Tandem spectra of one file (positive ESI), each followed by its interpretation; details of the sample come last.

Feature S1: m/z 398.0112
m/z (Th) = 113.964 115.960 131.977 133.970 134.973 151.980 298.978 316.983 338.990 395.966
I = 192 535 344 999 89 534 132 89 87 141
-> Reads as inorganic or metal-containing ion. Observed at 12.9 min.

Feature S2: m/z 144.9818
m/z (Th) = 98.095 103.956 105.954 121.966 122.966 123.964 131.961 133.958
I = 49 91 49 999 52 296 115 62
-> Reads as inorganic or metal-containing ion. Observed at 12.2 min.

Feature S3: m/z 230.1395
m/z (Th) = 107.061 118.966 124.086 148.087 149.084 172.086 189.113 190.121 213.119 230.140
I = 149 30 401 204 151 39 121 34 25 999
label = [C6H7N2+] - [C6H10N3+] [C8H10N3+ loss of C4H6N2] - [C10H10N3+ loss of C2H6N2] [C10H13N4+ loss of C2H3N] - - [C12H16N5+ precursor]
-> Ion formula probably C12H16N5+. This ion alone may not settle the call. Observed at 12.3 min.

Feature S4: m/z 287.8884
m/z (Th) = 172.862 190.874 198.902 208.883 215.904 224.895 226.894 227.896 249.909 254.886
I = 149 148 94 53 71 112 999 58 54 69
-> Reads as inorganic or metal-containing ion. Observed at 12.5 min.

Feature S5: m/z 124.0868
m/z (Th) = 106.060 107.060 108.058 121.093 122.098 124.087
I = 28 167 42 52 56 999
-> The ion is C6H10N3+. Possibly formed in the source. Observed at 12.3 min.

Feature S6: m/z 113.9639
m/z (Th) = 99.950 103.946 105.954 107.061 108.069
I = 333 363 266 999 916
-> Reads as inorganic or metal-containing ion. A better scan would help confirm this. Observed at 12.3 min.

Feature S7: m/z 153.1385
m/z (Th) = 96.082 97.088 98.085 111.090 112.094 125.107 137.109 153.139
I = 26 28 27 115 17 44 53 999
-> The ion is C9H17N2+. A better scan would help confirm this. Observed at 12.1 min.

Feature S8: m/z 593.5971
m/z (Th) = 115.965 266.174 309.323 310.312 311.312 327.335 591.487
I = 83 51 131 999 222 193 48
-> Ion formula probably C38H77N2O2+. The call may need more than this one scan. Observed at 11.9 min.

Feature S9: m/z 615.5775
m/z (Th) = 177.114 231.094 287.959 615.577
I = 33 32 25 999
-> Ion formula probably C38H76N2NaO2+. This ion alone may not settle the call. Observed at 11.8 min.

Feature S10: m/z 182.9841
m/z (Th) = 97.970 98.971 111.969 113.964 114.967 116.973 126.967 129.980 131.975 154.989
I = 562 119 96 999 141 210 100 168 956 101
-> Reads as inorganic or metal-containing ion. Observed at 13.0 min.

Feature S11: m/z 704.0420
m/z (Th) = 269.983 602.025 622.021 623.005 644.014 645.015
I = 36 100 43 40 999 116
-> No annotation. Observed at 13.2 min.

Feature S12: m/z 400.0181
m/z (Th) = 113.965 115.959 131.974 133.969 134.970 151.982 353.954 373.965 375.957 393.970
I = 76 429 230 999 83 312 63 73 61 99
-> Reads as inorganic or metal-containing ion. Observed at 12.9 min.

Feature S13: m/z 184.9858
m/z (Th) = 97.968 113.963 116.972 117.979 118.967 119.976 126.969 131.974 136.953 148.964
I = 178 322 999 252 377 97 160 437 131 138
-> Reads as inorganic or metal-containing ion. A better scan would help confirm this. Observed at 12.4 min.

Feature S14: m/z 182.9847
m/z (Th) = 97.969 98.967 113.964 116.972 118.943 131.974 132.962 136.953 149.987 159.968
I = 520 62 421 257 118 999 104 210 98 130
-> Reads as inorganic or metal-containing ion. Observed at 12.5 min.

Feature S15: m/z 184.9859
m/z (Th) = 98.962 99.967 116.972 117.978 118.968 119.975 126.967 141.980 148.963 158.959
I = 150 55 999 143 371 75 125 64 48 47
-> Reads as inorganic or metal-containing ion. Observed at 11.5 min.

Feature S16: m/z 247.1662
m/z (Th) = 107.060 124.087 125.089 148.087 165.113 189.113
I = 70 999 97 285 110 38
label = [C6H7N2+] [C6H10N3+] - [C8H10N3+ loss of C4H9N3] [C8H13N4+ loss of C4H6N2] -
-> Ion formula probably C12H19N6+. Observed at 12.3 min.

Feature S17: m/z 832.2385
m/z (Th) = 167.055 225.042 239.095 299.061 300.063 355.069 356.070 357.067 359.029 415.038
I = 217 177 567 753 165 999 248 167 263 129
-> Reads as siloxane background ion. Observed at 11.9 min.

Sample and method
Study organism: Chordata
Instrument: maXis
Material: feces (bile acid extract)
Method: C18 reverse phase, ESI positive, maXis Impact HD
Animal group: birds
Extract: methanol (100%)
Health: no disease reported
Study: TEST Bile Acids
Keywords: Bile Acids
